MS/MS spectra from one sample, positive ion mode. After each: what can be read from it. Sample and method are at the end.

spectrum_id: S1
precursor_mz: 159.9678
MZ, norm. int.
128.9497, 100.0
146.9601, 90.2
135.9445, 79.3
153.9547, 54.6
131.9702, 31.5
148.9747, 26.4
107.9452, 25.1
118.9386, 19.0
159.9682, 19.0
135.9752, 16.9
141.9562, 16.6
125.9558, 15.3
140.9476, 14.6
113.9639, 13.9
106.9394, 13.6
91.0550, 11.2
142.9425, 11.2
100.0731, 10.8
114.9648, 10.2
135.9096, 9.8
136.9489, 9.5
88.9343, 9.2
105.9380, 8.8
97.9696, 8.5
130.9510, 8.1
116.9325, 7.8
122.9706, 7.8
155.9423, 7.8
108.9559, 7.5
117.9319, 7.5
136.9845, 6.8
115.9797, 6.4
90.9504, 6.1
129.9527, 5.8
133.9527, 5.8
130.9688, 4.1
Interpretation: Reads as inorganic or metal-containing ion. Observed at 10.6 min.

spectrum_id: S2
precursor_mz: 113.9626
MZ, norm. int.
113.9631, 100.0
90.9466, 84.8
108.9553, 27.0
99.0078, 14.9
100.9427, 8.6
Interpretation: Reads as inorganic or metal-containing ion. Observed at 11.3 min.

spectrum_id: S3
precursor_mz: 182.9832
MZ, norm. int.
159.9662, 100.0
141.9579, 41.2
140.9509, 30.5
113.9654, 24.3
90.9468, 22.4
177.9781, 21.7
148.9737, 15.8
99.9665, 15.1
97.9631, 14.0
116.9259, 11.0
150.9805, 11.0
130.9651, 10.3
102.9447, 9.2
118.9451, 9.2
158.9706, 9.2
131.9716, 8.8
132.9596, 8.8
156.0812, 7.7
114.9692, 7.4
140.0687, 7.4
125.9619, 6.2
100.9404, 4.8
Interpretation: Reads as inorganic or metal-containing ion. Observed at 11.5 min.

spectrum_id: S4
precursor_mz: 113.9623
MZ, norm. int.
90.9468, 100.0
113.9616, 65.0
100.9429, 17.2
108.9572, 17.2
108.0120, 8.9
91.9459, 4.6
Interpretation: Reads as inorganic or metal-containing ion. A better scan would help confirm this. Observed at 11.3 min.

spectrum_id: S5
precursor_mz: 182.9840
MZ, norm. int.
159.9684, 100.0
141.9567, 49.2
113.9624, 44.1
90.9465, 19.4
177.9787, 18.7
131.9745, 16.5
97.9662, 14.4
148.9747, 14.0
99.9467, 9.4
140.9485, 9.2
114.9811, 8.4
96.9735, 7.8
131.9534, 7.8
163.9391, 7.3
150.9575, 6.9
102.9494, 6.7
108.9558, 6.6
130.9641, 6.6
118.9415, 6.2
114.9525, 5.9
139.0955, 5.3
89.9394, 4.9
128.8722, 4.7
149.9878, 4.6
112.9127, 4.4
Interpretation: Reads as inorganic or metal-containing ion. Observed at 10.7 min.

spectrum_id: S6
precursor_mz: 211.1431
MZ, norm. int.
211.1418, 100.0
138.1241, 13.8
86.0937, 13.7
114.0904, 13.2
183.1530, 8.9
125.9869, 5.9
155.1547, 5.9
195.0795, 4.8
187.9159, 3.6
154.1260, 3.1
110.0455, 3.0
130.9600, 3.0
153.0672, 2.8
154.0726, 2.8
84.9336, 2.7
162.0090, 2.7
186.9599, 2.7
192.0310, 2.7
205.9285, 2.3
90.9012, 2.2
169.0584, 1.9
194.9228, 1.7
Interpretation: Tentative composition C11H19N2O2+. Observed at 10.9 min.

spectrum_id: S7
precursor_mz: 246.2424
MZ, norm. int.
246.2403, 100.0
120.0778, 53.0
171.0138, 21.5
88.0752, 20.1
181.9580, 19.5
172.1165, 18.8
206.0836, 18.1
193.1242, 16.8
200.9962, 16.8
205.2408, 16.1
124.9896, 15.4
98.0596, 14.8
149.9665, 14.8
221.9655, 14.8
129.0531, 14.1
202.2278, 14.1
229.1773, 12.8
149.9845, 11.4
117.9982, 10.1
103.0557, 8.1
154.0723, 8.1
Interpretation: Tentative composition C14H32NO2+. A better scan would help confirm this. Observed at 11.4 min.

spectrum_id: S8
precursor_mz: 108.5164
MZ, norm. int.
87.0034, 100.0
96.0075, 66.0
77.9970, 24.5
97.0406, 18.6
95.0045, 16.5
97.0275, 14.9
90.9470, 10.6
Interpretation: No annotation. Observed at 11.2 min.

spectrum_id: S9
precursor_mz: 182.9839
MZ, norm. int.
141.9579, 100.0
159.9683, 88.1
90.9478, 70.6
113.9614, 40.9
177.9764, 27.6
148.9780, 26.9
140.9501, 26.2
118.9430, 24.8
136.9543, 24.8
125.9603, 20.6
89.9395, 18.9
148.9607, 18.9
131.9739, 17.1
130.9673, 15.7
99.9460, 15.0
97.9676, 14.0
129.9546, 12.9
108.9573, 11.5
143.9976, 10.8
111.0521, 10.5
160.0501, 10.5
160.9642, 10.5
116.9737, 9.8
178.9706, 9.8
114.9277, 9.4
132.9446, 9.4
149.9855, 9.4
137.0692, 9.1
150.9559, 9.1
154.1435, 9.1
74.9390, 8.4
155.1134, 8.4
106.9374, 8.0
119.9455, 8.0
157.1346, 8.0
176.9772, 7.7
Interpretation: Reads as inorganic or metal-containing ion. Observed at 10.7 min.

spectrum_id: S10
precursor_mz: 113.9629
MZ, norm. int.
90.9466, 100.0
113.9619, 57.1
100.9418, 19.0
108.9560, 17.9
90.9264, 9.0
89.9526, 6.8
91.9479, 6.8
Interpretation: Probably not a sample metabolite as such: iron adduct ion, FeC2H4NO+. A better scan would help confirm this. Observed at 10.8 min.

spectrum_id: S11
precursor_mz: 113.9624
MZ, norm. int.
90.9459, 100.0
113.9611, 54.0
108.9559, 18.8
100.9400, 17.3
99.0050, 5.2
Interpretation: Probably not a sample metabolite as such: iron adduct ion, FeC2H4NO+. A better scan would help confirm this. Observed at 10.7 min.

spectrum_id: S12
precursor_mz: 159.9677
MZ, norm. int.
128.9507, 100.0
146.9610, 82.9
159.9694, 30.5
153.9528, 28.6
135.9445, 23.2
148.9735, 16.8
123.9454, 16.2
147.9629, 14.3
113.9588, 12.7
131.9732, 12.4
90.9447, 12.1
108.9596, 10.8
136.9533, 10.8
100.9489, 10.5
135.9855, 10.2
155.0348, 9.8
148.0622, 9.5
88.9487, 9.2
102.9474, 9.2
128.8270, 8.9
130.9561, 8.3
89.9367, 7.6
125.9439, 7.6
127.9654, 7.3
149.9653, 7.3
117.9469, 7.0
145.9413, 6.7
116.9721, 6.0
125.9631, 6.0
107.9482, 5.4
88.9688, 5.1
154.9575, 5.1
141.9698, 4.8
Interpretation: Reads as inorganic or metal-containing ion. Observed at 10.6 min.

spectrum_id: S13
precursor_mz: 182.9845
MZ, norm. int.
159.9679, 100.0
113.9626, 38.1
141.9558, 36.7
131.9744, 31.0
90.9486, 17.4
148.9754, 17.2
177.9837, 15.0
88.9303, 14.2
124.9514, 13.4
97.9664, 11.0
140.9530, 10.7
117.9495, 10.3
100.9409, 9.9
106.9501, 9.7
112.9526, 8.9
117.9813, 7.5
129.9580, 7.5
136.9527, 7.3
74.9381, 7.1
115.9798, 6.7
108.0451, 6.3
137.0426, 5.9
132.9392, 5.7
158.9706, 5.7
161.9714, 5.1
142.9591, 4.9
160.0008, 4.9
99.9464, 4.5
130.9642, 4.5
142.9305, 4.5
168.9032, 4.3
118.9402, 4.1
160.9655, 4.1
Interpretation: Reads as inorganic or metal-containing ion. Observed at 10.7 min.

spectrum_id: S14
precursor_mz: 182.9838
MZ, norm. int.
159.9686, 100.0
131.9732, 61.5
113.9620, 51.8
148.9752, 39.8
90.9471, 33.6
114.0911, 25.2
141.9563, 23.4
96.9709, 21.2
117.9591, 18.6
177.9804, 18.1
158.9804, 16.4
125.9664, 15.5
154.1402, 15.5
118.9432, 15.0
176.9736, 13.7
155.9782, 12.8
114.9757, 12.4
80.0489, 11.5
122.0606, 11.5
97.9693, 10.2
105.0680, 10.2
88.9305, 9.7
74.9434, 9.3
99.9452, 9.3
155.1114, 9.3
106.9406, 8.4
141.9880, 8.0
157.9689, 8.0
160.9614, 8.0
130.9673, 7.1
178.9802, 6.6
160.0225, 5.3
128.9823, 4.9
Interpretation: Reads as inorganic or metal-containing ion. A better scan would help confirm this. Observed at 11.3 min.

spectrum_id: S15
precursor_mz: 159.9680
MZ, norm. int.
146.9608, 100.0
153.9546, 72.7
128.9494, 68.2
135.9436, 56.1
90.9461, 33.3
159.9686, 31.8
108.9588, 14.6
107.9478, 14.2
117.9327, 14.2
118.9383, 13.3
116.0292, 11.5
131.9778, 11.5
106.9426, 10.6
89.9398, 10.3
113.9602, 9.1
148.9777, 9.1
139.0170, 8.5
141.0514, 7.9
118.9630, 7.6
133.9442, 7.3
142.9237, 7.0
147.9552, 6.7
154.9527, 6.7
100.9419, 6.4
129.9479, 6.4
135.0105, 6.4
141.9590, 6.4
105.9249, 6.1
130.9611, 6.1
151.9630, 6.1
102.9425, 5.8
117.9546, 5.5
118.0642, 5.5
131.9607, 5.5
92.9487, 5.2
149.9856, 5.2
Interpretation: Reads as inorganic or metal-containing ion. Observed at 10.6 min.

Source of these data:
Species named by the depositors: Escherichia coli
MS platform: maXis 4G
Extract: solid-phase extraction, methanol eluate
Material: culture supernatant
Medium: tryptic soy broth
Study: AMG Bloom Attack
MassIVE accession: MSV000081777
